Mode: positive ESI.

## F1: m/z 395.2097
intense [30-100%] | 177.0916 [C11H13O2+]	105.0341 [C7H5O+]
moderate [10-30%] | 393.2065	111.0441 [C6H7O2+]	178.0940	106.0348	183.1058
faint [0-10%] | 193.9241	123.0458	101.0572	112.0406	121.0679	137.0931	179.0920 [C7H15O5+]	129.0531	250.2544	279.9969	274.1678	201.1120 [C10H17O4+]	273.1765
Result: Ion formula probably C21H31O7+. This ion alone may not settle the call. Eluted at 31.0 min.

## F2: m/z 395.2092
intense [30-100%] | 177.0916 [C11H13O2+]	105.0333 [C7H5O+]	123.0439 [C7H7O2+]
moderate [10-30%] | 178.0950	111.0424	393.2124	129.0569
faint [0-10%] | 106.0356	383.8447	101.0601 [C5H9O2+]	102.0632	112.0448	184.0730	352.3668	137.0605	179.1053 [C11H15O2+]	183.1085	202.1136	208.0306	377.3588	273.1698 [C14H25O5+]	201.1157
Result: Ion formula probably C21H31O7+. This ion alone may not settle the call. Eluted at 31.0 min.

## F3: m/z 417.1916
intense [30-100%] | 417.1888 [C21H30NaO7+ precursor]	177.0912 [C11H13O2+]
moderate [10-30%] | 105.0323	273.1678
faint [0-10%] | 178.0931	295.1504 [C14H24NaO5+]	274.1693	123.0473	345.1315	135.1121	185.0130	129.0533	217.0777	126.0429	184.0838	241.0985
Result: Ion formula probably C21H30NaO7+. Eluted at 31.0 min.

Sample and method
Organism or sample type: Pseudomonas aeruginosa
Mass spectrometer: maXis
Preparation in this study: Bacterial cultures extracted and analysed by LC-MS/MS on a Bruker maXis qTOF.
Strain: PAO1 phzF2 transposon mutant
Treatment: pyocyanin
Genotype: phzF2 transposon insertion mutant
Data set: Paeruginosa PAO1 - PhzF2 metabolomics
